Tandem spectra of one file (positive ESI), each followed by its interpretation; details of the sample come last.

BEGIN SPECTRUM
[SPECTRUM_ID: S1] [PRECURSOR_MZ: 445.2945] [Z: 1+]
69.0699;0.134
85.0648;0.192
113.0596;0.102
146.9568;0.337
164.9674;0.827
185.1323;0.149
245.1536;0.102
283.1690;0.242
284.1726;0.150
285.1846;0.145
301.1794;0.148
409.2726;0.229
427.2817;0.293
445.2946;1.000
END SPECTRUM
Best ion formula, uncertain: C27H41O5+. (p = 0.78). Observed at 4.8 min.
Assigned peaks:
- m/z 445.2946 C27H41O5+ (precursor)
- m/z 409.2726 C27H37O3+ (2 H2O lost)
- m/z 301.1794 C19H25O3+
- m/z 285.1846 C19H25O2+
- m/z 283.1690 C19H23O2+
- m/z 245.1536 C16H21O2+
- m/z 185.1323 C14H17+
- m/z 113.0596 C6H9O2+
- m/z 85.0648 C5H9O+
- m/z 69.0699 C5H9+

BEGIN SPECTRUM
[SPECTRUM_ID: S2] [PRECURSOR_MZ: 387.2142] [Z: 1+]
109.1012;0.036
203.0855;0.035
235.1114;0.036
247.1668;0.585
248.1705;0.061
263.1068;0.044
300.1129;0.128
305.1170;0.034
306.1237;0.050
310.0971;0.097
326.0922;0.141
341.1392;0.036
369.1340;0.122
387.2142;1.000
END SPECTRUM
Best ion formula, uncertain: C21H32NaO5+. (p = 0.82). Observed at 4.5 min.
Assigned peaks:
- m/z 387.2142 C21H32NaO5+ (precursor)
- m/z 247.1668 C14H24NaO2+
- m/z 203.0855 C16H11+
- m/z 109.1012 C8H13+

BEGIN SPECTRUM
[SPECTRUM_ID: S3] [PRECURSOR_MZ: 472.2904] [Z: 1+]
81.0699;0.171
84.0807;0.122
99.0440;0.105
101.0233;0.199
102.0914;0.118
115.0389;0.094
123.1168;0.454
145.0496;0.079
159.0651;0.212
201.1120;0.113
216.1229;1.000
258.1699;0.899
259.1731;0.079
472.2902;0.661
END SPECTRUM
Best ion formula, uncertain: C24H42NO8+. This scan alone may not settle the call. (p = 0.78). Observed at 4.5 min.
Assigned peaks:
- m/z 472.2902 C24H42NO8+ (precursor)
- m/z 258.1699 C13H24NO4+
- m/z 216.1229 C10H18NO4+
- m/z 201.1120 C10H17O4+
- m/z 159.0651 C7H11O4+
- m/z 145.0496 C6H9O4+
- m/z 123.1168 C9H15+
- m/z 115.0389 C5H7O3+
- m/z 102.0914 C5H12NO+
- m/z 101.0233 C4H5O3+
- m/z 99.0440 C5H7O2+
- m/z 84.0807 C5H10N+
- m/z 81.0699 C6H9+

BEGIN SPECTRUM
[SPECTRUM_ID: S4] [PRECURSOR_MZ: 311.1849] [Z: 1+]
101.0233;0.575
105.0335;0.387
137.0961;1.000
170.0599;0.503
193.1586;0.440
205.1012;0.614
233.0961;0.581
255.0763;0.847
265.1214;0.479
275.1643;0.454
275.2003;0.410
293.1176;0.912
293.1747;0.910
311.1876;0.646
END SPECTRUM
Mass differences fit H2O to 293.1747, 2 H2O to 275.1643. Small ions: 137.0961 C9H13O+, 101.0233 C4H5O3+. No formula scored well. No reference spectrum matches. Observed at 4.5 min.

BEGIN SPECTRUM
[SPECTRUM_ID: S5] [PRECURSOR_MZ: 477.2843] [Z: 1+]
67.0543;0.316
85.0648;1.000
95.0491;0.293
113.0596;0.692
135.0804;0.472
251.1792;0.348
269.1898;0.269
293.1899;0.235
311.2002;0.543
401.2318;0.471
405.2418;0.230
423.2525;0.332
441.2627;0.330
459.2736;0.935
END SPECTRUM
Likely formula C27H40O7 ([M+H]+, ion C27H41O7+). (p = 0.76). Observed at 4.5 min.
Assigned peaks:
- m/z 459.2736 C27H39O6+ (H2O lost)
- m/z 441.2627 C27H37O5+ (2 H2O lost)
- m/z 423.2525 C27H35O4+ (3 H2O lost)
- m/z 405.2418 C27H33O3+ (H8O4 lost)
- m/z 401.2318 C24H33O5+ (C3H8O2 lost)
- m/z 311.2002 C21H27O2+
- m/z 269.1898 C19H25O+
- m/z 251.1792 C19H23+
- m/z 135.0804 C9H11O+
- m/z 113.0596 C6H9O2+
- m/z 95.0491 C6H7O+
- m/z 85.0648 C5H9O+
- m/z 67.0543 C5H7+

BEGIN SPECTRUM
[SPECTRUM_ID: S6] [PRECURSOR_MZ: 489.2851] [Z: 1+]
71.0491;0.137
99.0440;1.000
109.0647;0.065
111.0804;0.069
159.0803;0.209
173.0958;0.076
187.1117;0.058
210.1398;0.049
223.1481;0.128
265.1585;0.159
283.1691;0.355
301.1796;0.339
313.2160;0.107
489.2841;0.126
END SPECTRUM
Best ion formula, uncertain: C28H41O7+. (p = 0.75). Observed at 4.5 min.
Assigned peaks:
- m/z 489.2841 C28H41O7+ (precursor)
- m/z 313.2160 C21H29O2+
- m/z 301.1796 C19H25O3+
- m/z 283.1691 C19H23O2+
- m/z 265.1585 C19H21O+
- m/z 223.1481 C17H19+
- m/z 187.1117 C13H15O+
- m/z 173.0958 C12H13O+
- m/z 159.0803 C11H11O+
- m/z 111.0804 C7H11O+
- m/z 109.0647 C7H9O+
- m/z 99.0440 C5H7O2+
- m/z 71.0491 C4H7O+

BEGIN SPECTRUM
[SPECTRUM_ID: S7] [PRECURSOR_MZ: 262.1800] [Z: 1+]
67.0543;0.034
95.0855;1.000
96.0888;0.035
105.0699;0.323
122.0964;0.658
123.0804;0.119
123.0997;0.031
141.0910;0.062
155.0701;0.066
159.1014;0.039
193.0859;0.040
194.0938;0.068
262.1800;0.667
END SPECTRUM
Likely formula C16H23NO2 ([M+H]+, ion C16H24NO2+). (p = 0.80). Observed at 4.5 min.
Assigned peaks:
- m/z 262.1800 C16H24NO2+ (precursor)
- m/z 141.0910 C8H13O2+
- m/z 123.0804 C8H11O+
- m/z 122.0964 C8H12N+
- m/z 105.0699 C8H9+
- m/z 95.0855 C7H11+

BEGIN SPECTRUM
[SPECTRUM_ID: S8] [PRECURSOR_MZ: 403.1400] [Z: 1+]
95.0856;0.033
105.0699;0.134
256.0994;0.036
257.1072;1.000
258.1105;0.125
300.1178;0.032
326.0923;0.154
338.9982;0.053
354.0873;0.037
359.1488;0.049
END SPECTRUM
Likely formula C22H18N4O4 ([M+H]+, ion C22H19N4O4+). (p = 0.71). Observed at 4.5 min.
Assigned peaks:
- m/z 326.0923 C20H12N3O2+ (C2H7NO2 lost)
- m/z 257.1072 C18H13N2+
- m/z 105.0699 C8H9+

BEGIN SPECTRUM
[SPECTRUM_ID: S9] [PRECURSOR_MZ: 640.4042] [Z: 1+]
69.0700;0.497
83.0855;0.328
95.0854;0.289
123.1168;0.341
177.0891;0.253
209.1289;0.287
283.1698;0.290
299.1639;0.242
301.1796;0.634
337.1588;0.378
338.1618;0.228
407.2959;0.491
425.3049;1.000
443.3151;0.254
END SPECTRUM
Small ions: 123.1168 C9H15+, 95.0854 C7H11+, 83.0855 C6H11+, 69.0700 C5H9+. No formula scored well. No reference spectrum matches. Observed at 4.7 min.

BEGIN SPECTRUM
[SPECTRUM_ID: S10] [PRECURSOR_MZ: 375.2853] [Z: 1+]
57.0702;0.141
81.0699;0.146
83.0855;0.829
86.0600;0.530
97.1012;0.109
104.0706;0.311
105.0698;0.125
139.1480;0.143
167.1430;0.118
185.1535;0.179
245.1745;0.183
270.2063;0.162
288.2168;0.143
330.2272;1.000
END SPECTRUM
Best ion formula, uncertain: C19H39N2O5+. (p = 0.63). Observed at 4.7 min.
Assigned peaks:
- m/z 330.2272 C17H32NO5+ (C2H7N lost)
- m/z 288.2168 C15H30NO4+ (C4H9NO lost)
- m/z 270.2063 C15H28NO3+
- m/z 245.1745 C13H25O4+
- m/z 185.1535 C11H21O2+
- m/z 167.1430 C11H19O+
- m/z 139.1480 C10H19+
- m/z 105.0698 C8H9+
- m/z 104.0706 C4H10NO2+
- m/z 97.1012 C7H13+
- m/z 86.0600 C4H8NO+
- m/z 83.0855 C6H11+
- m/z 81.0699 C6H9+
- m/z 57.0702 C4H9+

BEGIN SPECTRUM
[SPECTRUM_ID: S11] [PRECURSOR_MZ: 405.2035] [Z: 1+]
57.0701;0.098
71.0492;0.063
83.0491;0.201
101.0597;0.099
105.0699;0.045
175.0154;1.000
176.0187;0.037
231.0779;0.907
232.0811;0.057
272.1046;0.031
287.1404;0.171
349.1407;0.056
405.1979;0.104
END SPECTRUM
Small ions: 101.0597 C5H9O2+, 83.0491 C5H7O+, 71.0492 C4H7O+, 57.0701 C4H9+. Candidate ion formulas, none certain: C24H30NaO4+ 0.26. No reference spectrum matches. Observed at 4.4 min.

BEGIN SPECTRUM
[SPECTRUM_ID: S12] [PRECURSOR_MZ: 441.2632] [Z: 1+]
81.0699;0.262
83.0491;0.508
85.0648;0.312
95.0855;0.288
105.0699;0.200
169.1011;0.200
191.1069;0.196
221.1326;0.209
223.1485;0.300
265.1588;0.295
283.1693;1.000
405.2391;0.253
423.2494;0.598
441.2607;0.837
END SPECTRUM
Small ions: 169.1011 C13H13+, 105.0699 C8H9+, 95.0855 C7H11+, 85.0648 C5H9O+, 83.0491 C5H7O+, 81.0699 C6H9+. No formula scored well. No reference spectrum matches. Observed at 4.7 min.

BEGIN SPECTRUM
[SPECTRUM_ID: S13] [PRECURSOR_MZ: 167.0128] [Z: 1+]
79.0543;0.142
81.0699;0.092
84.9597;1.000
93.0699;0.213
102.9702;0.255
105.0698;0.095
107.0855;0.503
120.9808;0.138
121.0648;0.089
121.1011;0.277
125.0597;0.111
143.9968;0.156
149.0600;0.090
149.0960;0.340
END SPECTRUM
Reads as inorganic or metal-containing ion. This scan alone may not settle the call. (p = 0.78). Observed at 4.7 min.

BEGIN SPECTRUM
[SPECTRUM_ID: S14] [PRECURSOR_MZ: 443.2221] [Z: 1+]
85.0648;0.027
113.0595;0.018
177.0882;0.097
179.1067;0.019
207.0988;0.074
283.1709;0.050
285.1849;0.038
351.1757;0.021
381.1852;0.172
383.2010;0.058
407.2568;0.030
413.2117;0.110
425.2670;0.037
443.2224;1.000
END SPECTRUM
Tentatively COCOCN(COC)c1nc(N(COC)COC)nc(N(COC)COC)n1 or a related isomer (C16H32N6O7, [M+Na]+). (p = 0.51). Observed at 4.5 min.
Assigned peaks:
- m/z 443.2224 C16H32N6NaO7+ (precursor)
- m/z 413.2117 C15H30N6NaO6+ (CH2O lost)
- m/z 383.2010 C14H28N6NaO5+ (C2H4O2 lost)
- m/z 381.1852 C14H26N6NaO5+ (C2H6O2 lost)
- m/z 351.1757 C13H24N6NaO4+ (C3H8O3 lost)
- m/z 179.1067 C11H15O2+
- m/z 113.0595 C6H9O2+
- m/z 85.0648 C5H9O+
Chance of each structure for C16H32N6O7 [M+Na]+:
- COCOCN(COC)c1nc(N(COC)COC)nc(N(COC)COC)n1, p=0.19
- COCN(COC)c1nc(N(COC)COC)nc(N(COC)COCCO)n1 (in silico), p=0.04
- none of these, p=0.77

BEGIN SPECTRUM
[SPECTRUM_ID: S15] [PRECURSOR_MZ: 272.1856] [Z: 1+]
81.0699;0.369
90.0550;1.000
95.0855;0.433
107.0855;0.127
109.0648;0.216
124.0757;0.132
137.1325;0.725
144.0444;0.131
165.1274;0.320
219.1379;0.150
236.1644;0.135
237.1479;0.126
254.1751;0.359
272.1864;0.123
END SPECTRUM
Ion formula C14H26NO4+; adduct and structure open. This scan alone may not settle the call. (p = 0.97). Observed at 4.5 min.
Assigned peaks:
- m/z 272.1864 C14H26NO4+ (precursor)
- m/z 254.1751 C14H24NO3+ (H2O lost)
- m/z 237.1479 C14H21O3+ (H2O + NH3 lost)
- m/z 236.1644 C14H22NO2+ (2 H2O lost)
- m/z 219.1379 C14H19O2+ (2 H2O + NH3 lost)
- m/z 165.1274 C11H17O+
- m/z 137.1325 C10H17+
- m/z 124.0757 C7H10NO+
- m/z 109.0648 C7H9O+
- m/z 107.0855 C8H11+
- m/z 95.0855 C7H11+
- m/z 90.0550 C3H8NO2+
- m/z 81.0699 C6H9+

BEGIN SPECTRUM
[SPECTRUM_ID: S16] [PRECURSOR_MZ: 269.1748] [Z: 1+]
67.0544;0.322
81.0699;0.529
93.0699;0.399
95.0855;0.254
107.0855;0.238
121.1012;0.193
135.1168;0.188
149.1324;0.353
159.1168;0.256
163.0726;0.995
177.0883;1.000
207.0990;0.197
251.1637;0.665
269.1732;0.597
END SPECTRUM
Best ion formula, uncertain: C15H25O4+. (p = 0.81). Observed at 4.4 min.
Assigned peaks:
- m/z 269.1732 C15H25O4+ (precursor)
- m/z 251.1637 C15H23O3+ (H2O lost)
- m/z 159.1168 C12H15+
- m/z 149.1324 C11H17+
- m/z 135.1168 C10H15+
- m/z 107.0855 C8H11+
- m/z 95.0855 C7H11+
- m/z 93.0699 C7H9+
- m/z 81.0699 C6H9+
- m/z 67.0544 C5H7+

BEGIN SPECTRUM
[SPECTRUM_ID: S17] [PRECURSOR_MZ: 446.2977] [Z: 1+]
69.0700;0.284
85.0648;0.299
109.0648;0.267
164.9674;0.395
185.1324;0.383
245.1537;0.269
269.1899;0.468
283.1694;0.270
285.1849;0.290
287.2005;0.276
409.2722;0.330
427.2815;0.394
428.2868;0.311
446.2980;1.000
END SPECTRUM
Best ion formula, uncertain: C27H41O5+. What was isolated is the M+1 isotope of that ion. (p = 0.72). Observed at 4.8 min.

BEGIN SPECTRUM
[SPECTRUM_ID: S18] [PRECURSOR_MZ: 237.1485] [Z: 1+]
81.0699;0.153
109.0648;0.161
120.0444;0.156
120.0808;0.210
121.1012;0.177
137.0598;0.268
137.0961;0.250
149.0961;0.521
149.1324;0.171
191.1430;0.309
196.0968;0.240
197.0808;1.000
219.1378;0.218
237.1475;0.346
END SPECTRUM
Mass differences fit H2O to 219.1378, CH2O2 to 191.1430. Small ions: 149.1324 C11H17+, 149.0961 C10H13O+, 137.0961 C9H13O+, 137.0598 C8H9O2+, 109.0648 C7H9O+, 81.0699 C6H9+. No formula scored well. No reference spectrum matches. Observed at 4.4 min.

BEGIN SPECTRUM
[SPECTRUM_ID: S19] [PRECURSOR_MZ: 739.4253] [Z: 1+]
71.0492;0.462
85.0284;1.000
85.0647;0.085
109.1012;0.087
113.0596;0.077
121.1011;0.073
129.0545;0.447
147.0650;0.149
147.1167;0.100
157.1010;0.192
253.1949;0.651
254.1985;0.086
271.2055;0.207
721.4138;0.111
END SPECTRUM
Tentatively CC1OC(OC2C(OC3CCC4(C)C(=CCC5C4CCC4(C)C5CC5OC6(CCC(CO)CO6)C(C)C54)C3)OC(CO)C(O)C2O)C(O)C(O)C1O or a related isomer (C39H62O13, [M+H]+). Likely class: Steroids and steroid derivatives. (p = 0.52). Observed at 4.6 min.
Assigned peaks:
- m/z 721.4138 C39H61O12+ (H2O lost)
- m/z 271.2055 C19H27O+
- m/z 253.1949 C19H25+
- m/z 157.1010 C12H13+
- m/z 147.1167 C11H15+
- m/z 147.0650 C6H11O4+
- m/z 129.0545 C6H9O3+
- m/z 113.0596 C6H9O2+
- m/z 109.1012 C8H13+
- m/z 85.0647 C5H9O+
- m/z 85.0284 C4H5O2+
- m/z 71.0492 C4H7O+

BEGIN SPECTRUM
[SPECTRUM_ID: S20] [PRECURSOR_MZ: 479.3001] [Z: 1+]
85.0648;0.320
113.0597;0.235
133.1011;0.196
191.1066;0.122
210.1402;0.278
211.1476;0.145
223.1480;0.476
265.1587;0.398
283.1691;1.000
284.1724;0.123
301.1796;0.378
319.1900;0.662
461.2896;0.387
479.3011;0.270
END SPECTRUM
Likely formula C27H42O7 ([M+H]+, ion C27H43O7+). Likely class: Steroids and steroid derivatives. (p = 0.99). Observed at 4.5 min.
Assigned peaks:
- m/z 479.3011 C27H43O7+ (precursor)
- m/z 461.2896 C27H41O6+ (H2O lost)
- m/z 319.1900 C19H27O4+
- m/z 301.1796 C19H25O3+
- m/z 223.1480 C17H19+
- m/z 211.1476 C16H19+
- m/z 210.1402 C16H18+•
- m/z 191.1066 C12H15O2+
- m/z 133.1011 C10H13+
- m/z 113.0597 C6H9O2+
- m/z 85.0648 C5H9O+

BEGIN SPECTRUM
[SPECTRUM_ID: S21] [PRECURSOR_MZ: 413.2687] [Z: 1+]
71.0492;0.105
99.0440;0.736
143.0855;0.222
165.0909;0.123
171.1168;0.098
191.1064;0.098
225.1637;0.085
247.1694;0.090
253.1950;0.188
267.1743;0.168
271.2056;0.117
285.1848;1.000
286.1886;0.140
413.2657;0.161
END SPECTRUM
Best ion formula, uncertain: C26H37O4+. (p = 0.68). Observed at 4.7 min.
Assigned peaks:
- m/z 413.2657 C26H37O4+ (precursor)
- m/z 285.1848 C19H25O2+
- m/z 271.2056 C19H27O+
- m/z 267.1743 C19H23O+
- m/z 253.1950 C19H25+
- m/z 247.1694 C16H23O2+
- m/z 225.1637 C17H21+
- m/z 191.1064 C12H15O2+
- m/z 171.1168 C13H15+
- m/z 165.0909 C10H13O2+
- m/z 143.0855 C11H11+
- m/z 99.0440 C5H7O2+
- m/z 71.0492 C4H7O+

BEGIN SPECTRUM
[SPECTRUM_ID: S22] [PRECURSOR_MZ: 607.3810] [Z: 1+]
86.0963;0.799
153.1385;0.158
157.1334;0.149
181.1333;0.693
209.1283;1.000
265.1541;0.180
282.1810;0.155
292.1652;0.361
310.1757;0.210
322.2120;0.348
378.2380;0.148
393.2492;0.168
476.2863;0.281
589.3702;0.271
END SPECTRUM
Likely formula C30H50N6O7 ([M+H]+, ion C30H51N6O7+). (p = 0.87). Observed at 4.5 min.
Assigned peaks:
- m/z 589.3702 C30H49N6O6+ (H2O lost)
- m/z 476.2863 C24H38N5O5+
- m/z 393.2492 C20H33N4O4+
- m/z 378.2380 C20H32N3O4+
- m/z 322.2120 C17H28N3O3+
- m/z 310.1757 C15H24N3O4+
- m/z 292.1652 C15H22N3O3+
- m/z 282.1810 C14H24N3O3+
- m/z 265.1541 C14H21N2O3+
- m/z 209.1283 C11H17N2O2+
- m/z 181.1333 C10H17N2O+
- m/z 157.1334 C8H17N2O+
- m/z 153.1385 C9H17N2+
- m/z 86.0963 C5H12N+
Chance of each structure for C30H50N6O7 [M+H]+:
- fusahexin, CC(C)CC1NC(=O)C(C)NC(=O)C(CC(C)C)NC(=O)C(CC(C)C)NC(=O)C2CCC3OC(C)C(NC1=O)C(=O)N32, p=0.16
- none of these, p=0.84

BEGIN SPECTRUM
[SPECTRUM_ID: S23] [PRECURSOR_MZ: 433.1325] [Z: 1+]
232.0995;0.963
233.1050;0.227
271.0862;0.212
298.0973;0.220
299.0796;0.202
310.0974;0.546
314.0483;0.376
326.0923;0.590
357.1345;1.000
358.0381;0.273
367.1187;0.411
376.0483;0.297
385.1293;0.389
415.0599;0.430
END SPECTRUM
Likely formula C23H20N4O3S ([M+H]+, ion C23H21N4O3S+). (p = 0.77). Observed at 4.4 min.
Assigned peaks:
- m/z 385.1293 C22H17N4O3+ (CH4S lost)
- m/z 367.1187 C22H15N4O2+ (CH6OS lost)
- m/z 357.1345 C21H17N4O2+ (C2H4OS lost)
- m/z 326.0923 C20H12N3O2+
- m/z 310.0974 C20H12N3O+
- m/z 298.0973 C19H12N3O+

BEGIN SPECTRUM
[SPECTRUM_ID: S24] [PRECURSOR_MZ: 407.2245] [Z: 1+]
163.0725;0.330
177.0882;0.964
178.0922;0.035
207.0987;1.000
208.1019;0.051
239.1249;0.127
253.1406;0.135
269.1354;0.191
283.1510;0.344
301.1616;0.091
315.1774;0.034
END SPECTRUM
Likely formula C15H30N6O7 ([M+H]+, ion C15H31N6O7+). (p = 0.75). Observed at 4.5 min.
Assigned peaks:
- m/z 301.1616 C11H21N6O4+
- m/z 207.0987 C8H11N6O+
- m/z 177.0882 C7H9N6+
- m/z 163.0725 C6H7N6+
Chance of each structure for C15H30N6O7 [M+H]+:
- COCOCN(COC)c1nc(N(CO)COC)nc(N(COC)COC)n1, p=0.49
- none of these, p=0.51

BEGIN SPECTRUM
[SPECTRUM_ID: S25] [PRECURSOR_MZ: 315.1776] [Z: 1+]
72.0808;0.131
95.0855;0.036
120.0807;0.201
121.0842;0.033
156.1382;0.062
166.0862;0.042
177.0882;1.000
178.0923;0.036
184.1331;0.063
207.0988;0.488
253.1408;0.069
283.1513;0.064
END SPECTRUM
Small ions: 156.1382 C9H18NO+, 120.0807 C8H10N+, 72.0808 C4H10N+. No formula scored well. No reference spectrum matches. Observed at 4.4 min.

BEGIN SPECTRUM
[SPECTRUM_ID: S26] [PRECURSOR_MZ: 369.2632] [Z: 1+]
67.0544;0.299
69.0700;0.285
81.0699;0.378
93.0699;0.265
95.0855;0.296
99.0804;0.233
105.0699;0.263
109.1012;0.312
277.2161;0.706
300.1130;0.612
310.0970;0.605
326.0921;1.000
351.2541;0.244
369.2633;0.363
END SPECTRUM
Best ion formula, uncertain: C21H37O5+. (p = 0.83). Observed at 4.4 min.
Assigned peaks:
- m/z 369.2633 C21H37O5+ (precursor)
- m/z 351.2541 C21H35O4+ (H2O lost)
- m/z 277.2161 C18H29O2+ (C3H8O3 lost)
- m/z 109.1012 C8H13+
- m/z 105.0699 C8H9+
- m/z 99.0804 C6H11O+
- m/z 95.0855 C7H11+
- m/z 93.0699 C7H9+
- m/z 81.0699 C6H9+
- m/z 69.0700 C5H9+
- m/z 67.0544 C5H7+

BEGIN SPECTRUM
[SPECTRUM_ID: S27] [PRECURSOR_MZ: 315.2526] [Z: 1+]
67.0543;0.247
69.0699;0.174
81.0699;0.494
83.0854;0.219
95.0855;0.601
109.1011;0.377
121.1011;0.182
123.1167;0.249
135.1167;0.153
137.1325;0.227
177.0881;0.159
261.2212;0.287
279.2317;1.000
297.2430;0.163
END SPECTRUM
Likely formula C18H34O4 ([M+H]+, ion C18H35O4+). (p = 0.79). Observed at 4.6 min.
Assigned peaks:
- m/z 297.2430 C18H33O3+ (H2O lost)
- m/z 279.2317 C18H31O2+ (2 H2O lost)
- m/z 261.2212 C18H29O+ (3 H2O lost)
- m/z 137.1325 C10H17+
- m/z 135.1167 C10H15+
- m/z 123.1167 C9H15+
- m/z 109.1011 C8H13+
- m/z 95.0855 C7H11+
- m/z 83.0854 C6H11+
- m/z 81.0699 C6H9+
- m/z 69.0699 C5H9+
- m/z 67.0543 C5H7+
Chance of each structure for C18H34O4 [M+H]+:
- 18-hydroxy-(9,10)-epoxy-octadecanoate, O=C(O)CCCCCCCC1OC1CCCCCCCCO, p=0.10
- none of these, p=0.90

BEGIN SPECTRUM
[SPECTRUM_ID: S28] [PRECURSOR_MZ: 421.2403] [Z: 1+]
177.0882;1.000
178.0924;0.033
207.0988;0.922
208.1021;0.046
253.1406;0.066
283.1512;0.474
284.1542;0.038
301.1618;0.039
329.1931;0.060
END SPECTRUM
Likely COCOCN(COC)c1nc(N(COC)COC)nc(N(COC)COC)n1 (C16H32N6O7, [M+H]+). Likely class: Organonitrogen compounds. (p = 0.76). Observed at 4.5 min.
Assigned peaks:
- m/z 329.1931 C13H25N6O4+ (C3H8O3 lost)
- m/z 207.0988 C8H11N6O+
- m/z 177.0882 C7H9N6+
Chance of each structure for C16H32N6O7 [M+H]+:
- COCOCN(COC)c1nc(N(COC)COC)nc(N(COC)COC)n1, p=0.76
- none of these, p=0.24

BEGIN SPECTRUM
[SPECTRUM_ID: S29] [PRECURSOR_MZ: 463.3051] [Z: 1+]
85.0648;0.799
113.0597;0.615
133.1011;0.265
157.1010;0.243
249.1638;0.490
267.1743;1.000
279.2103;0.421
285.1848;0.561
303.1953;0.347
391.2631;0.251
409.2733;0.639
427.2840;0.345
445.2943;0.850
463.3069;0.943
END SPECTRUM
Likely formula C27H42O6 ([M+H]+, ion C27H43O6+). Likely class: Steroids and steroid derivatives. (p = 0.80). Observed at 4.7 min.
Assigned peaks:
- m/z 463.3069 C27H43O6+ (precursor)
- m/z 445.2943 C27H41O5+ (H2O lost)
- m/z 427.2840 C27H39O4+ (2 H2O lost)
- m/z 409.2733 C27H37O3+ (3 H2O lost)
- m/z 391.2631 C27H35O2+ (H8O4 lost)
- m/z 303.1953 C19H27O3+
- m/z 285.1848 C19H25O2+
- m/z 249.1638 C19H21+
- m/z 157.1010 C12H13+
- m/z 133.1011 C10H13+
- m/z 113.0597 C6H9O2+
- m/z 85.0648 C5H9O+

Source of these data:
Species: Alternaria
Instrument: Q Exactive
Preparation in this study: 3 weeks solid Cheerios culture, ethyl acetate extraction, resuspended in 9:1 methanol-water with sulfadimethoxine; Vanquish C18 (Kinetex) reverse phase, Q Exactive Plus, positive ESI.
Time: 3 weeks
Method: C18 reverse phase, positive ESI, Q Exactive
Material: fungal culture extract
Extract: ethyl acetate
Project: Chemical and Genetic Fungal Diversity
